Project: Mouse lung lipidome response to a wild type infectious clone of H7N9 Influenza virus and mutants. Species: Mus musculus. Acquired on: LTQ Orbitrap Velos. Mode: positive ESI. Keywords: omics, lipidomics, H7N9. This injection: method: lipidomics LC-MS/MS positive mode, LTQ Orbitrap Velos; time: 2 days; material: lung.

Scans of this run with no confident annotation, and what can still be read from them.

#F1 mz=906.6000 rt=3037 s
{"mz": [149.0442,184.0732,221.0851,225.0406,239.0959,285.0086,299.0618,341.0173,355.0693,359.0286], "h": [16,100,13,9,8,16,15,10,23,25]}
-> Reads as siloxane background ion. (p = 0.95)

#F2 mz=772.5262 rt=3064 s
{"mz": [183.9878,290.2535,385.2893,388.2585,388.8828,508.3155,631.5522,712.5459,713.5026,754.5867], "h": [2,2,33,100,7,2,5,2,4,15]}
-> The ion is C45H75NO7P+. A better scan would help confirm this.

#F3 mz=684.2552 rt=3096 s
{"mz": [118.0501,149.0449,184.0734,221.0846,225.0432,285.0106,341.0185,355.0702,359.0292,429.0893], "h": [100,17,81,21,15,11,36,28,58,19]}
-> Reads as siloxane background ion. (p = 0.95)

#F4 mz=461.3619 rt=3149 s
{"mz": [102.0993,135.1064,149.0233,215.1635,328.3778,350.7995], "h": [2,2,100,3,3,3], "label": ["","","C8H5O3+","","",""]}
-> Best ion formula, uncertain: C29H49O4+. Likely class: Benzene and substituted derivatives. (p = 0.77).
Ranked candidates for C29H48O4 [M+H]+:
1-O-decyl 2-O-undecyl benzene-1,2-dicarboxylate, CCCCCCCCCCCOC(=O)c1ccccc1C(=O)OCCCCCCCCCC (17%)
1-O-decyl 2-O-(9-methyldecyl) benzene-1,2-dicarboxylate, CCCCCCCCCCOC(=O)c1ccccc1C(=O)OCCCCCCCCC(C)C (7%)
1-O-hexadecyl 2-O-(3-methylbutyl) benzene-1,2-dicarboxylate, CCCCCCCCCCCCCCCCOC(=O)c1ccccc1C(=O)OCCC(C)C (5%)
2-O-(8-methylnonyl) 1-O-undecyl benzene-1,2-dicarboxylate, CCCCCCCCCCCOC(=O)c1ccccc1C(=O)OCCCCCCCC(C)C (5%)
2-O-hexan-3-yl 1-O-pentadecyl benzene-1,2-dicarboxylate, CCCCCCCCCCCCCCCOC(=O)c1ccccc1C(=O)OC(CC)CCC (4%)
none of these (62%)

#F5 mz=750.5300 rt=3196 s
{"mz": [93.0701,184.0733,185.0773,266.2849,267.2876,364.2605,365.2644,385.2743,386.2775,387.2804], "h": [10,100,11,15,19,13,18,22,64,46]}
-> By mass alone: 93.0701 C7H9+.

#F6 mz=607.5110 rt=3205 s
{"mz": [93.0701,95.0857,97.1014,107.0856,109.1014,121.1013,135.1170,279.2682,495.2660,607.5034], "h": [27,60,22,21,36,40,23,100,48,28], "label": ["C7H9+","C7H11+","C7H13+","C8H11+","C8H13+","C9H13+","C10H15+","C19H35O+","","precursor"]}
-> Best ion formula, uncertain: C41H67O3+.

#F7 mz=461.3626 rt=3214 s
{"mz": [95.0855,123.1169,149.0233,177.0924,211.9760,218.9801,265.0712,297.8389,395.4394,413.8896], "h": [2,2,100,2,2,2,2,2,2,2], "label": ["","","C8H5O3+","","","","","","",""]}
-> Best ion formula, uncertain: C29H49O4+. Likely class: Benzene and substituted derivatives. (p = 0.76).
Ranked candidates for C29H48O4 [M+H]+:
1-O-decyl 2-O-undecyl benzene-1,2-dicarboxylate, CCCCCCCCCCCOC(=O)c1ccccc1C(=O)OCCCCCCCCCC (13%)
1-O-decyl 2-O-(9-methyldecyl) benzene-1,2-dicarboxylate, CCCCCCCCCCOC(=O)c1ccccc1C(=O)OCCCCCCCCC(C)C (6%)
1-O-hexadecyl 2-O-(3-methylbutyl) benzene-1,2-dicarboxylate, CCCCCCCCCCCCCCCCOC(=O)c1ccccc1C(=O)OCCC(C)C (4%)
CCCCCCCCCCCCCCOC(=O)c1ccccc1C(=O)OC(C)CCC(C)C (4%)
2-O-(8-methylnonyl) 1-O-undecyl benzene-1,2-dicarboxylate, CCCCCCCCCCCOC(=O)c1ccccc1C(=O)OCCCCCCCC(C)C (4%)
none of these (69%)

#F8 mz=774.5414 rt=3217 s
{"mz": [184.0121,292.2693,385.2986,387.2909,388.3214,390.2349,390.8998,414.2790,633.5594,756.5698], "h": [3,2,33,2,7,100,6,2,4,18], "label": ["","","C25H39NO2+•","","C25H42NO2+","","","","C44H73O2+",""]}
-> The ion is C45H77NO7P+. Likely class: Glycerophospholipids. A better scan would help confirm this. (p = 0.98)

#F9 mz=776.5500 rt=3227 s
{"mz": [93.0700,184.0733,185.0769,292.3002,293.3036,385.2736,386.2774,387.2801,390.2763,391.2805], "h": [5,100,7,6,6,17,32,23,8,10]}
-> Best ion formula, uncertain: C45H77NO7P+. The selected precursor is its M+2 isotope peak. (p = 0.50)

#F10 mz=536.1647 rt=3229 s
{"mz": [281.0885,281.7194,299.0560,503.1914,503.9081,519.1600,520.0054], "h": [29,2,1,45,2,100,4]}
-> Reads as siloxane background ion. A better scan would help confirm this. (p = 0.93)

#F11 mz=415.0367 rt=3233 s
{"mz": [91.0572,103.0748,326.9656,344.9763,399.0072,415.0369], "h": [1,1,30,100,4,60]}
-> Reads as inorganic or metal-containing ion. (p = 0.80)

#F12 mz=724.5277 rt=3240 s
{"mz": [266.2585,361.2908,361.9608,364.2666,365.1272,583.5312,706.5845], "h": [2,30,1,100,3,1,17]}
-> The ion is C41H75NO7P+. A better scan would help confirm this.

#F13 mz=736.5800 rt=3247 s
{"mz": [124.9999,184.0733,185.0770,186.0778], "h": [3,100,25,10], "label": ["","C5H15NO4P+","",""]}
-> Tentatively the lipid PC O-32:0;O (C40H82NO8P, [M+H]+). (p = 0.83)

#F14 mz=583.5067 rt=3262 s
{"mz": [93.0700,95.0859,97.0649,97.1014,107.0859,109.1014,121.1014,135.1171,279.2686,583.5073], "h": [29,45,26,19,15,18,28,17,100,38], "label": ["C7H9+","C7H11+","C6H9O+","C7H13+","C8H11+","C8H13+","C9H13+","C10H15+","C19H35O+","precursor"]}
-> Best ion formula, uncertain: C39H67O3+. (p = 0.51)

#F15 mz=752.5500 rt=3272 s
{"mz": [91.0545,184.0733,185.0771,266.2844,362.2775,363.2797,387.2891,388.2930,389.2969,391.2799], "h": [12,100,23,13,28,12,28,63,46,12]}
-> By mass alone: 91.0545 C7H7+.

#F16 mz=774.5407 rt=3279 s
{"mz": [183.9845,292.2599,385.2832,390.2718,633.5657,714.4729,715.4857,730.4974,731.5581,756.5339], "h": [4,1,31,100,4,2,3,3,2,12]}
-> Best ion formula, uncertain: C45H77NO7P+. A better scan would help confirm this.

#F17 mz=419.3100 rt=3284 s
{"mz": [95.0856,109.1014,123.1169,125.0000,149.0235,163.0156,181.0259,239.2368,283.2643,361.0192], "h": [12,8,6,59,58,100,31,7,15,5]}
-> By mass alone: 123.1169 C9H15+, 109.1014 C8H13+, 95.0856 C7H11+.

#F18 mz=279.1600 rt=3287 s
{"mz": [93.0704,95.0858,107.0859,109.1014,121.1010,135.1168,137.0962,149.0233,201.0461,219.0570], "h": [16,30,23,24,28,20,16,100,55,35], "label": ["C7H9+","C7H11+","C8H11+","C8H13+","C9H13+","C10H15+","C9H13O+","C8H5O3+","",""]}
-> Ion C16H23O4+, likely [M+H]+ of C16H22O4; structure open. Likely class: Benzene and substituted derivatives. (p = 0.96).
Ranked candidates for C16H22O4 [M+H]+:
Dibutyl phthalate, CCCCOC(=O)c1ccccc1C(=O)OCCCC (30%)
Diisobutyl phthalate, CC(C)COC(=O)c1ccccc1C(=O)OCC(C)C (7%)
none of these (63%)

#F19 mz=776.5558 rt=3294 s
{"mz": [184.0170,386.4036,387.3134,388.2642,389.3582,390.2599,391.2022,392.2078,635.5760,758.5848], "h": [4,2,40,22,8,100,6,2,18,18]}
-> The ion is C45H79NO7P+. A better scan would help confirm this.

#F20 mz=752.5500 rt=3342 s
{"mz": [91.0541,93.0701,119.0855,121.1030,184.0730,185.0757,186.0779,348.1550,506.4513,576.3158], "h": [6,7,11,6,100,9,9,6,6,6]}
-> By mass alone: 119.0855 C9H11+, 93.0701 C7H9+, 91.0541 C7H7+.

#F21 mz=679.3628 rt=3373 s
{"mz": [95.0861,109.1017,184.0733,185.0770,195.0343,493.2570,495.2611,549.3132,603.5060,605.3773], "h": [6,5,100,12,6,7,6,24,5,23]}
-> By mass alone: 109.1017 C8H13+, 95.0861 C7H11+.

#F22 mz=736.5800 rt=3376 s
{"mz": [124.9999,184.0734,185.0770,186.0778], "h": [3,100,25,11], "label": ["","C5H15NO4P+","",""]}
-> Tentatively the lipid PC O-32:0;O (C40H82NO8P, [M+H]+). (p = 0.83)

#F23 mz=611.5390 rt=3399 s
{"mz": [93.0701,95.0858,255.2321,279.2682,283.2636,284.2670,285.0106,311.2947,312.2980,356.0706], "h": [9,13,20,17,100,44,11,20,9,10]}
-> By mass alone: 95.0858 C7H11+, 93.0701 C7H9+.

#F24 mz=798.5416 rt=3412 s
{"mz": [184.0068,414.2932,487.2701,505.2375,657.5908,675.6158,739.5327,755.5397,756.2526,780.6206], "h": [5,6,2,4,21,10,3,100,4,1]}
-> The ion is C45H78NNaO7P+. A better scan would help confirm this.

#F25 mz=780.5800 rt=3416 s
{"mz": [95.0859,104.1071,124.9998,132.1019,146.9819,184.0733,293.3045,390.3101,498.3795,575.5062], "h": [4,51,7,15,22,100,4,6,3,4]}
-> By mass alone: 132.1019 C6H14NO2+, 104.1071 C5H14NO+. Possible markers: 104.1071 (choline).

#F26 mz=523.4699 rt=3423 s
{"mz": [95.0858,97.1014,109.1015,111.1170,123.1170,137.1327,151.1482,211.2058,239.2372,523.4724], "h": [77,23,59,15,35,17,5,24,17,100], "label": ["C7H11+","C7H13+","C8H13+","C8H15+","C9H15+","C10H17+","C11H19+","C14H27O+","C16H31O+","precursor"]}
-> Best ion formula, uncertain: C33H63O4+.

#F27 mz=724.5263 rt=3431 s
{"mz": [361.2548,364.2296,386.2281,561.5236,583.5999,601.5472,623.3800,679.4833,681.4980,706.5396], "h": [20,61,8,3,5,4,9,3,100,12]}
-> Best ion formula, uncertain: C41H75NO7P+. A better scan would help confirm this. Some main peaks are unassigned, so the spectrum may be mixed.

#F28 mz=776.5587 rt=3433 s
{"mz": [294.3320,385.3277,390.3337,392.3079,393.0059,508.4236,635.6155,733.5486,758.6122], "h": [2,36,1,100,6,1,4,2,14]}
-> The ion is C45H79NO7P+. Likely class: Glycerophospholipids. A better scan would help confirm this. (p = 0.98)

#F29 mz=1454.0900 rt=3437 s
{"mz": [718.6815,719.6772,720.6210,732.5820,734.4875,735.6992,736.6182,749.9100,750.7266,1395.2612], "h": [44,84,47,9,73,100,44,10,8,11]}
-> Best ion formula, uncertain: C80H156N2NaO14P2+. Another ion of the same compound would help confirm this. Some main peaks are unassigned, so the spectrum may be mixed.

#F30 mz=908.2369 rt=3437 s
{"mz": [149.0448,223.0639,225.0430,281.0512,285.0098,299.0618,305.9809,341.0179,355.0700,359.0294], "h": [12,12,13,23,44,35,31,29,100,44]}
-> By mass alone: 149.0448 C5H9O5+.
